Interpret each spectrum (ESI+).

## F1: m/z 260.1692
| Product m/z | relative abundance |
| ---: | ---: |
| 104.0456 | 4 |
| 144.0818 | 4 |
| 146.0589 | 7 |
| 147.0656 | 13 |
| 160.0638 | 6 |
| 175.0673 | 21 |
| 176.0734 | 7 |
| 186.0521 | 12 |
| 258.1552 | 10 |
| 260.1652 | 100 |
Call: Probably not a sample metabolite as such: calcium adduct ion, CaC15H26N+. This scan alone may not settle the call. Estimated probability 0.58. It comes off at 5.3 min.

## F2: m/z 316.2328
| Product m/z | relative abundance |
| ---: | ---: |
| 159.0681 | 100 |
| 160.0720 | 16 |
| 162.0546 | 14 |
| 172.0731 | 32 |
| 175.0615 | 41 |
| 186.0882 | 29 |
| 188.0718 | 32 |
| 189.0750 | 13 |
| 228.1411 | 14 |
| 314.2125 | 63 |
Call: Likely formula C20H29NO2 ([M+H]+, ion C20H30NO2+). It comes off at 5.3 min.

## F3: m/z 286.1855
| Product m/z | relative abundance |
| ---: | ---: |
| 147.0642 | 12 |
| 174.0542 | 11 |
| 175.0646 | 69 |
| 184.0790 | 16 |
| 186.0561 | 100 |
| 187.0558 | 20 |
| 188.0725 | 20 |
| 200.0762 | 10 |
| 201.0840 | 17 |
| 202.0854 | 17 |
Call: Probably not a sample metabolite as such: calcium adduct ion, CaC15H29NNa+. Estimated probability 0.79. It comes off at 5.3 min.

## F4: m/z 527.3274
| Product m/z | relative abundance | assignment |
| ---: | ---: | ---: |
| 85.0324 | 7 |  |
| 169.0430 | 12 |  |
| 187.0572 | 9 | C6H12NaO5+ |
| 188.0698 | 5 |  |
| 211.1312 | 61 |  |
| 357.1893 | 67 |  |
| 358.1838 | 17 |  |
| 381.2581 | 69 | C20H38NaO5+ |
| 382.2667 | 13 |  |
| 527.3196 | 100 | precursor |
Call: [M+Na]+ of C26H48O9; probably Rha-C10-C10, CCCCCCCC(CC(=O)O)OC(=O)CC(CCCCCCC)OC1OC(C)C(O)C(O)C1O or a near isomer. Estimated probability 0.77. It comes off at 5.3 min.
Chance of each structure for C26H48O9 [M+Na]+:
  0.77 Rha-C10-C10, CCCCCCCC(CC(=O)O)OC(=O)CC(CCCCCCC)OC1OC(C)C(O)C(O)C1O
  0.23 none of these

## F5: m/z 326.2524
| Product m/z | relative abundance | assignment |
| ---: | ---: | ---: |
| 159.0688 | 36 |  |
| 160.0746 | 10 |  |
| 172.0750 | 81 | C11H10NO+ |
| 173.0820 | 19 |  |
| 183.0692 | 23 |  |
| 184.0750 | 24 | C12H10NO+ |
| 185.0815 | 14 |  |
| 186.0949 | 10 |  |
| 198.0909 | 30 | C13H12NO+ |
| 324.2314 | 100 |  |
Call: Likely formula C22H31NO ([M+H]+, ion C22H32NO+). Estimated probability 0.71. It comes off at 5.3 min.
Chance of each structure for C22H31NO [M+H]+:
  0.14 3-[(E)-dodec-1-enyl]-2-methyl-1H-quinolin-4-one, CCCCCCCCCCC=Cc1c(C)[nH]c2ccccc2c1=O
  0.07 2-[(E)-tridec-4-enyl]-1H-quinolin-4-one, CCCCCCCCC=CCCCc1cc(=O)c2ccccc2[nH]1
  0.05 2-[(Z)-dodec-5-enyl]-1-methylquinolin-4-one, CCCCCCC=CCCCCc1cc(=O)c2ccccc2n1C
  0.04 2-[(E)-dodec-1-enyl]-1-methylquinolin-4-one, CCCCCCCCCCC=Cc1cc(=O)c2ccccc2n1C
  0.03 1-ethyl-2-[(E)-undec-1-enyl]quinolin-4-one, CCCCCCCCCC=Cc1cc(=O)c2ccccc2n1CC
  0.67 none of these

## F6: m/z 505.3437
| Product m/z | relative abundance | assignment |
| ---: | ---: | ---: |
| 97.0644 | 3 |  |
| 107.0872 | 4 |  |
| 109.1014 | 6 | C8H13+ |
| 111.1164 | 8 | C8H15+ |
| 115.0754 | 4 |  |
| 125.1330 | 3 |  |
| 135.1177 | 24 | C10H15+ |
| 153.1280 | 100 | C10H17O+ |
| 154.1306 | 7 |  |
| 171.1371 | 42 | C10H19O2+ |
Call: [M+H]+ of C26H48O9; probably Rha-C10-C10, CCCCCCCC(CC(=O)O)OC(=O)CC(CCCCCCC)OC1OC(C)C(O)C(O)C1O or a near isomer. Likely class: Fatty Acyls. Estimated probability 0.80. It comes off at 5.3 min.
Chance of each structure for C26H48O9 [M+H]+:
  0.80 Rha-C10-C10, CCCCCCCC(CC(=O)O)OC(=O)CC(CCCCCCC)OC1OC(C)C(O)C(O)C1O
  0.20 none of these

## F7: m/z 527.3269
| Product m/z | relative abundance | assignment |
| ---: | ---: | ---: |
| 169.0478 | 6 |  |
| 187.0569 | 8 | C6H12NaO5+ |
| 203.0299 | 6 |  |
| 211.1315 | 62 |  |
| 212.1365 | 6 |  |
| 221.0343 | 6 |  |
| 357.1862 | 94 | C16H30NaO7+ |
| 358.1857 | 16 |  |
| 381.2575 | 100 | C20H38NaO5+ |
| 382.2618 | 23 |  |
Call: [M+Na]+ of C26H48O9; probably Rha-C10-C10, CCCCCCCC(CC(=O)O)OC(=O)CC(CCCCCCC)OC1OC(C)C(O)C(O)C1O or a near isomer. Likely class: Fatty Acyls. Estimated probability 0.79. It comes off at 5.3 min.
Chance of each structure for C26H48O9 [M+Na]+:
  0.79 Rha-C10-C10, CCCCCCCC(CC(=O)O)OC(=O)CC(CCCCCCC)OC1OC(C)C(O)C(O)C1O
  0.21 none of these

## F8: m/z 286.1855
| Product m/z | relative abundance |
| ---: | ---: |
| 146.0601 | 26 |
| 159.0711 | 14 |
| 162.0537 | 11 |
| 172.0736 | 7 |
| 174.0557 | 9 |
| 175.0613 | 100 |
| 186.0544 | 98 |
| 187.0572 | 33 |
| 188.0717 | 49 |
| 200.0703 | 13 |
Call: Probably not a sample metabolite as such: calcium adduct ion, CaC15H29NNa+. Estimated probability 0.79. It comes off at 5.2 min.

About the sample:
Source: Pseudomonas aeruginosa
MS platform: microTOF LC
This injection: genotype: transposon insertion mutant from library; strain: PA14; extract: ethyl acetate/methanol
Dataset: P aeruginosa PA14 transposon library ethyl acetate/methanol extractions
